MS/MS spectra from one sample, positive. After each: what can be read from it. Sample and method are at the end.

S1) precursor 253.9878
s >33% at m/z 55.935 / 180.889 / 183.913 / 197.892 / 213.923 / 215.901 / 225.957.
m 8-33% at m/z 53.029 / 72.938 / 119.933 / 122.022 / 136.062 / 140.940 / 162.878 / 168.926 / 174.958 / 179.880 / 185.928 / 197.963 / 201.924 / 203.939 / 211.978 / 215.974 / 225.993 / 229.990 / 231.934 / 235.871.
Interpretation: Reads as inorganic or metal-containing ion. Confidence 0.80. The spectrum may be mixed. Observed at 2.7 min. Collision energy 40.

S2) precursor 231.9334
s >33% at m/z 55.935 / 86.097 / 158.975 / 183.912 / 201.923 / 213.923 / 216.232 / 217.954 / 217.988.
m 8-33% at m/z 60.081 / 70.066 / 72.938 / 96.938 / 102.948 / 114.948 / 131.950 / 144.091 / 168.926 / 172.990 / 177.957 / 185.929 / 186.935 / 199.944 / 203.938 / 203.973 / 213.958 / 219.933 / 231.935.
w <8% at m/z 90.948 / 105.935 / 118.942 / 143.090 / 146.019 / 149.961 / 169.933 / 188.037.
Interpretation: Reads as inorganic or metal-containing ion. Confidence 0.80. The spectrum may be mixed. Observed at 2.8 min. Collision energy 40.

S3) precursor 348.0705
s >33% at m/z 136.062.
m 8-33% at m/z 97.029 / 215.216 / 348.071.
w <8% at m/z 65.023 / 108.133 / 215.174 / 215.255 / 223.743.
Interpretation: Tentatively adenosine 5'-monophosphate, Nc1ncnc2c1ncn2C1OC(COP(=O)(O)O)C(O)C1O (C10H14N5O7P, [M+H]+). Confidence 0.61. Observed at 2.8 min. Collision energy 40.
Peak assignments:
  97.029 = C5H5O2+
  348.071 = precursor
Ranked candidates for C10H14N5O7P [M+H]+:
  adenosine 5'-monophosphate, Nc1ncnc2c1ncn2C1OC(COP(=O)(O)O)C(O)C1O 0.61
  2'-Adenylic acid, Nc1ncnc2c1ncn2C1OC(CO)C(O)C1OP(=O)(O)O 0.05
  3'-AMP, Nc1ncnc2c1ncn2C1OC(CO)C(OP(=O)(O)O)C1O 0.03
  other 0.31

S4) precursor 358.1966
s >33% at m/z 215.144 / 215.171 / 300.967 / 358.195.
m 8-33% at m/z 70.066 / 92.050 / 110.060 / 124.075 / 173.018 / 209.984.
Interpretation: By mass alone: 110.060 C6H8NO+, 92.050 C6H6N+, 70.066 C4H8N+. Observed at 2.8 min. Collision energy 40.

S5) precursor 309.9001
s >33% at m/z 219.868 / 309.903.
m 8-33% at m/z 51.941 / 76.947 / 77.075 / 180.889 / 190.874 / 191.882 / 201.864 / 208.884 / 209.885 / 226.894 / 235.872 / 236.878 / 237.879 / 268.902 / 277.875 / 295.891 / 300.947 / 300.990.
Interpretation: Best ion formula, uncertain: C5H6KNO6PS2+. This scan alone may not settle the call. The spectrum may be mixed. Observed at 2.9 min. Collision energy 40.

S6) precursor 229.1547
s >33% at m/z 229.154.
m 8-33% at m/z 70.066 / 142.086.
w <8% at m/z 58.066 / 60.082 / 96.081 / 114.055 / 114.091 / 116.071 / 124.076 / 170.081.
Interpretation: Likely Tmap, CC(C(=O)N1CCCC1C(=O)[O-])[N+](C)(C)C (C11H21N2O3, [M]+). Confidence 0.71. Observed at 2.9 min. Collision energy 40.
Peak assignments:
  58.066 = C3H8N+
  60.082 = C3H10N+ protonated trimethylamine
  70.066 = C4H8N+ pyrrolinium (proline/pyrrolidine immonium)
  114.055 = C5H8NO2+
  114.091 = C6H12NO+
  124.076 = C7H10NO+
  142.086 = C7H12NO2+ (C4H9NO lost)
  170.081 = C8H12NO3+ (C3H9N lost)
  229.154 = precursor
Ranked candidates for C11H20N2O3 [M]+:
  Tmap, CC(C(=O)N1CCCC1C(=O)[O-])[N+](C)(C)C 0.71
  other 0.29

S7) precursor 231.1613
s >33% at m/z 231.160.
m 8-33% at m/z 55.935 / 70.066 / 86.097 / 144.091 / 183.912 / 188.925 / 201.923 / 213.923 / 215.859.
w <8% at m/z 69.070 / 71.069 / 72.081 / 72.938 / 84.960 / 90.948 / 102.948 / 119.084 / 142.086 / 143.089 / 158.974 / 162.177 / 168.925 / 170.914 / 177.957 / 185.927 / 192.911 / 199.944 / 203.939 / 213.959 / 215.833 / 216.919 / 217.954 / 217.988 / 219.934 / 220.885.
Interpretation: Best ion formula, uncertain: C11H21N2O3+. What was isolated is the M+2 isotope of that ion. The spectrum may be mixed. Observed at 3.0 min. Collision energy 40.

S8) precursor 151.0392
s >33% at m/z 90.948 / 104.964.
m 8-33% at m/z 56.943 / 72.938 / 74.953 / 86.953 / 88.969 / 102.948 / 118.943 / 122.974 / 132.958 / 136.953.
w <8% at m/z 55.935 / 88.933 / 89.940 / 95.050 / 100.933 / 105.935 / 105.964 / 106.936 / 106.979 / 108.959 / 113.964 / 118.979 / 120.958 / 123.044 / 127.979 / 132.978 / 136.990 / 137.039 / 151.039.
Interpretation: Reads as inorganic or metal-containing ion. Confidence 0.80. The spectrum may be mixed. Observed at 3.0 min. Collision energy 40.

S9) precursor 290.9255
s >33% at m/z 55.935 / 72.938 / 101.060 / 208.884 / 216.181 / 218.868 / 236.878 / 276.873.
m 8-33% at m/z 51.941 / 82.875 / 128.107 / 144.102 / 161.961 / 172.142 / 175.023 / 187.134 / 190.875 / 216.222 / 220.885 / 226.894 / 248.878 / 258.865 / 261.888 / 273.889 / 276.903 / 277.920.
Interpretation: Reads as inorganic or metal-containing ion. Confidence 0.80. The spectrum may be mixed. Observed at 3.0 min. Collision energy 40.

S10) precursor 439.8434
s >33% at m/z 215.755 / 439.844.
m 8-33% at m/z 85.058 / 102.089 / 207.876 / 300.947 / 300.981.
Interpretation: Reads as inorganic or metal-containing ion. Confidence 0.65. Observed at 3.0 min. Collision energy 40.

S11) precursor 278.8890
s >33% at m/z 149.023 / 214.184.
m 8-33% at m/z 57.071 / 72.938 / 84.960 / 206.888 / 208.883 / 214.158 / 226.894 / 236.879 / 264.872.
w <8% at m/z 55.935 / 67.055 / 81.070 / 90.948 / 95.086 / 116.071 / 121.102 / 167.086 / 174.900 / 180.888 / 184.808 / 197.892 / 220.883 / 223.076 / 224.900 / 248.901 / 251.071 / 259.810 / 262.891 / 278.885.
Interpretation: Reads as inorganic or metal-containing ion. Confidence 0.80. The spectrum may be mixed. Observed at 3.0 min. Collision energy 40.

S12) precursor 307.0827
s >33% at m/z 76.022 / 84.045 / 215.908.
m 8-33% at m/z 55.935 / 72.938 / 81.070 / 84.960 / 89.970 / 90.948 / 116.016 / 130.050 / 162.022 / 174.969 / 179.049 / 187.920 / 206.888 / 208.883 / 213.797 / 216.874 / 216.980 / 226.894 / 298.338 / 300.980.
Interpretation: By mass alone: 84.045 C4H6NO+, 81.070 C6H9+. The spectrum may be mixed. Observed at 3.0 min. Collision energy 40.

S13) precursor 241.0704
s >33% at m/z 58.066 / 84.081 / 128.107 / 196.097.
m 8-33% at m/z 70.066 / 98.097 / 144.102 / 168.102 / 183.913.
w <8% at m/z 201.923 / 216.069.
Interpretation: By mass alone: 70.066 C4H8N+, 58.066 C3H8N+. The spectrum may be mixed. Observed at 3.0 min. Collision energy 40.

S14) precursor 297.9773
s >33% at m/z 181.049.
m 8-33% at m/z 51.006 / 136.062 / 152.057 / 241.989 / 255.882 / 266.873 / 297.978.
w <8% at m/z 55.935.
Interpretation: Reads as inorganic or metal-containing ion. Confidence 0.80. Observed at 3.0 min. Collision energy 40.

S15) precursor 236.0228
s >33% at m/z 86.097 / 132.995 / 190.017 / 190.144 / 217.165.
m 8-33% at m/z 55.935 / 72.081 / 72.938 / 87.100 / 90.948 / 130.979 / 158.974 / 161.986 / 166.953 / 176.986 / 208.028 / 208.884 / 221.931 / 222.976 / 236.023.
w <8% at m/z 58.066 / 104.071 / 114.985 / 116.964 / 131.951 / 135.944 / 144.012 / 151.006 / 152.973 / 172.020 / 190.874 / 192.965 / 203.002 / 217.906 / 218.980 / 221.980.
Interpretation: Reads as inorganic or metal-containing ion. Confidence 0.80. The spectrum may be mixed. Observed at 3.1 min. Collision energy 40.

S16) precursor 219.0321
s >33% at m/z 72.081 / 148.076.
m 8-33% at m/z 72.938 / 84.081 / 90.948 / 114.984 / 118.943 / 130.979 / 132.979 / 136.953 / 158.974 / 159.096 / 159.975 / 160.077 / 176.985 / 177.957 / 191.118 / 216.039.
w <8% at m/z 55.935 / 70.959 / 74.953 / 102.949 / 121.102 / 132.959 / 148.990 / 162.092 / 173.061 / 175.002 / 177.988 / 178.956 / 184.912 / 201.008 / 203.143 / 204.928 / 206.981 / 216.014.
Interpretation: No confident match or formula. The spectrum may be mixed. Observed at 3.1 min. Collision energy 40.

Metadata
Species: Triticum aestivum
Acquired on: Thermo Q Exactive HF-X Orbitrap
Sample metadata: extract: 80% methanol; method: positive polarity, C18; material: grain; strain: Zhengmai 7698; chromatography: Reversed phase; Thermo Hypersil GOLD C18 (100 x 2.1mm, 1.9um); sample source: wheat grains
Title: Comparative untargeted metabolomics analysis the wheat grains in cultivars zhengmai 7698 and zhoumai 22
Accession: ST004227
